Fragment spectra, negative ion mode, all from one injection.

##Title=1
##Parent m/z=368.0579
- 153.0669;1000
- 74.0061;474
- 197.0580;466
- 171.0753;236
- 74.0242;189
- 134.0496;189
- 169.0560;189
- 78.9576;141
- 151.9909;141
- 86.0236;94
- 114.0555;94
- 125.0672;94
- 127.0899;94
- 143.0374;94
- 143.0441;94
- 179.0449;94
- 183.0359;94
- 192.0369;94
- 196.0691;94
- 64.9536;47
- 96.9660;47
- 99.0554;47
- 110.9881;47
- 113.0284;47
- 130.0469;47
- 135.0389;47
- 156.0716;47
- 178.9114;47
Fragments with one fitting formula: 114.0555 C5H8NO2-, 86.0236 C3H4NO2-, 74.0242 C2H4NO2-. Possible markers: 74.0242 (glycinate). No confident formula. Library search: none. Elutes at 7.5 min.

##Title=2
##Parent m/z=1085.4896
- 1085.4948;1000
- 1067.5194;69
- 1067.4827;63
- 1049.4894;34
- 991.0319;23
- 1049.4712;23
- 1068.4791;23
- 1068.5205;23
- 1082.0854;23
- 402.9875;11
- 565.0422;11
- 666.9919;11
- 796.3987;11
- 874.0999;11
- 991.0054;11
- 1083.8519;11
Mass differences fit H2O to 1067.4827, 2 H2O to 1049.4712. No confident formula. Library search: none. Elutes at 7.6 min.

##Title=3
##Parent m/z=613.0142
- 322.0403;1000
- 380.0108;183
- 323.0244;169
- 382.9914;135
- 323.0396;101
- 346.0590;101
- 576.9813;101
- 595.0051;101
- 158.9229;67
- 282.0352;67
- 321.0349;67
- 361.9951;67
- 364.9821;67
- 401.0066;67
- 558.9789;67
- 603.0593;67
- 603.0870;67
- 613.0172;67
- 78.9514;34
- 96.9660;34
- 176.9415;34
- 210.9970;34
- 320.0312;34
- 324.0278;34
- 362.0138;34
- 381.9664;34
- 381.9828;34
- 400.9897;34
Mass differences fit H2O to 595.0051. Formula candidates: C18H12F3N4O17- 0.50; C21H11F2N4O16- 0.50. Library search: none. Elutes at 7.4 min.

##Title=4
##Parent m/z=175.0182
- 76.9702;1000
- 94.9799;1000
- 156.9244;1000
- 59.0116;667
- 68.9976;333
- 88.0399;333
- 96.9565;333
Likely inorganic or metal-containing ion. Elutes at 7.2 min.

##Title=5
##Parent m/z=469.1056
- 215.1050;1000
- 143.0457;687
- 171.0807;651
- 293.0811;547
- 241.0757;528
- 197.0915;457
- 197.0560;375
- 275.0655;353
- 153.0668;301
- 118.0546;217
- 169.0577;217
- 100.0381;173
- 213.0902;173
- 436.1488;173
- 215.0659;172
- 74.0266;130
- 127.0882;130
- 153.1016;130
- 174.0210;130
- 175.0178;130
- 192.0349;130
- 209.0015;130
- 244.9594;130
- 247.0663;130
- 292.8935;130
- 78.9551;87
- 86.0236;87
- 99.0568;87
Fragments with one fitting formula: 143.0457 C5H7N2O3-, 127.0882 C6H11N2O-, 99.0568 C4H7N2O-, 86.0236 C3H4NO2-. No confident formula. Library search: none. Elutes at 7.4 min.

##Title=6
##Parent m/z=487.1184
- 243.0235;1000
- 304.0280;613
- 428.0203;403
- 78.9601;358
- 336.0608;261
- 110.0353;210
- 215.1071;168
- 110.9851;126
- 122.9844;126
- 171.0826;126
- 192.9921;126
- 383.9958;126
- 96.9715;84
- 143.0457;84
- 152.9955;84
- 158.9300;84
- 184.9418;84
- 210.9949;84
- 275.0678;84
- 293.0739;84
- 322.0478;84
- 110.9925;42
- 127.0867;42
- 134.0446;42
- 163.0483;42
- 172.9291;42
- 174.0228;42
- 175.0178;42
Fragments with one fitting formula: 143.0457 C5H7N2O3-, 110.0353 C4H4N3O-. No confident formula. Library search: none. Elutes at 7.4 min.

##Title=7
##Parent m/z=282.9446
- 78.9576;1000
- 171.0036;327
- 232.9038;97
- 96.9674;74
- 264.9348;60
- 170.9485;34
Likely inorganic or metal-containing ion. Elutes at 7.5 min.

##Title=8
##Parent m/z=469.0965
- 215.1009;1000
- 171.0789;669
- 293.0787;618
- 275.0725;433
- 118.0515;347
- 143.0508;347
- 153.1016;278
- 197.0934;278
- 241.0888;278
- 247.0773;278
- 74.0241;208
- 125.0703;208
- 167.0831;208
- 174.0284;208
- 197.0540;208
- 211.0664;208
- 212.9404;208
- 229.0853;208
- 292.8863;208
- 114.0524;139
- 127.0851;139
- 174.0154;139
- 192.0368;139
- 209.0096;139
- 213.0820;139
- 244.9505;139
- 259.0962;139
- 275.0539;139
Fragments with one fitting formula: 118.0515 C4H8NO3-, 74.0241 C2H4NO2-. Possible markers: 74.0241 (glycinate). No confident formula. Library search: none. Elutes at 7.4 min.

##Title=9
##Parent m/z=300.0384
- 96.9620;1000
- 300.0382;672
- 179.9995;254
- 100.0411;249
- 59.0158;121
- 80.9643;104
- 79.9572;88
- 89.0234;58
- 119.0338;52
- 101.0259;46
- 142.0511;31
Ion C8H14NO9S-, likely [M-H]- of C8H15NO9S; structure open. Much of the strong signal is not assigned to this ion. Elutes at 7.3 min.

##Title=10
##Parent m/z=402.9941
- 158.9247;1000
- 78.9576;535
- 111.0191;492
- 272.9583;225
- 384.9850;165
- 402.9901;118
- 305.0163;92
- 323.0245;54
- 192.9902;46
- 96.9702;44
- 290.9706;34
Composition C9H13N2O12P2-; not identified further. Elutes at 7.5 min.

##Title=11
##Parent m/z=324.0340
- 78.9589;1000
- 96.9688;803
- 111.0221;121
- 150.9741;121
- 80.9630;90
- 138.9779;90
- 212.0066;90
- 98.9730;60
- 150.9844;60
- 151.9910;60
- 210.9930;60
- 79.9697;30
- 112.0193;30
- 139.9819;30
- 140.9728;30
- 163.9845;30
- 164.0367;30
Likely inorganic or metal-containing ion. Elutes at 7.5 min.

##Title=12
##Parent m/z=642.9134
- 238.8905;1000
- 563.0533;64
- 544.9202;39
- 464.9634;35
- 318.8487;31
Likely inorganic or metal-containing ion. The spectrum may be mixed. Elutes at 7.4 min.

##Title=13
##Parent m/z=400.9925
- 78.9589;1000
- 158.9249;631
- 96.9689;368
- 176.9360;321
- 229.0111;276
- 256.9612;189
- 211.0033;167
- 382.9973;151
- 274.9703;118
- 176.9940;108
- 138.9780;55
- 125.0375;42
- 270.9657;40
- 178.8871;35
Likely inorganic or metal-containing ion. Elutes at 7.6 min.

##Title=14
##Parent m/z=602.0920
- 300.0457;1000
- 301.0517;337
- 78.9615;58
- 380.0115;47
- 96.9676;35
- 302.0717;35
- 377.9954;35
Tentative composition C26H19ClF6N3O5-. The spectrum may be mixed. Elutes at 7.6 min.

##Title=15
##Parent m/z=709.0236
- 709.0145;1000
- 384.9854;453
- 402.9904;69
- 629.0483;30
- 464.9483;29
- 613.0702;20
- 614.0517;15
Ion C18H24N4O20P3-, likely [M-H]- of C18H25N4O20P3; structure open. Elutes at 7.3 min.

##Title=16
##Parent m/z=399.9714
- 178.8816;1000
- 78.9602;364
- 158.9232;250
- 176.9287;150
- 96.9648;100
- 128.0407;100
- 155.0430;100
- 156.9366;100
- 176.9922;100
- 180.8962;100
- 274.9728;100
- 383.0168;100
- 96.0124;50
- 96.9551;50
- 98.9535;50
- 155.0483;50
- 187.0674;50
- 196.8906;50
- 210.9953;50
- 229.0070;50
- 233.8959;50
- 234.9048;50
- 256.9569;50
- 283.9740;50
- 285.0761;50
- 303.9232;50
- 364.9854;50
Likely inorganic or metal-containing ion. Elutes at 7.6 min.

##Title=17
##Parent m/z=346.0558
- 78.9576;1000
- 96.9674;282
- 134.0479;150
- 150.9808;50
Tentative composition C10H13N5O7P-. A better scan would help confirm this. Elutes at 7.5 min.

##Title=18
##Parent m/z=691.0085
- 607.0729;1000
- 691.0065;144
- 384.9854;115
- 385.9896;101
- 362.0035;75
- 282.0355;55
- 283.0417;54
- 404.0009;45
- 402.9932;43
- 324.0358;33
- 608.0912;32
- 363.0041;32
Tentative composition C18H22N4O19P3-. Another ion of the same compound would help confirm this. Much of the strong signal is not assigned to this ion. Elutes at 7.4 min.

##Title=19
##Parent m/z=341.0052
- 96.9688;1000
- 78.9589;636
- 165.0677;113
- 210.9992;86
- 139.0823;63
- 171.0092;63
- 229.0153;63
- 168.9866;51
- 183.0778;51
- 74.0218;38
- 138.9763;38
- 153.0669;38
Formula candidates: C7H11N4O8P2- 0.19. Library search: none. Elutes at 7.5 min.

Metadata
Organism or sample type: Homo sapiens
MS platform: ABI Sciex 6600 TripleTOF
Preparation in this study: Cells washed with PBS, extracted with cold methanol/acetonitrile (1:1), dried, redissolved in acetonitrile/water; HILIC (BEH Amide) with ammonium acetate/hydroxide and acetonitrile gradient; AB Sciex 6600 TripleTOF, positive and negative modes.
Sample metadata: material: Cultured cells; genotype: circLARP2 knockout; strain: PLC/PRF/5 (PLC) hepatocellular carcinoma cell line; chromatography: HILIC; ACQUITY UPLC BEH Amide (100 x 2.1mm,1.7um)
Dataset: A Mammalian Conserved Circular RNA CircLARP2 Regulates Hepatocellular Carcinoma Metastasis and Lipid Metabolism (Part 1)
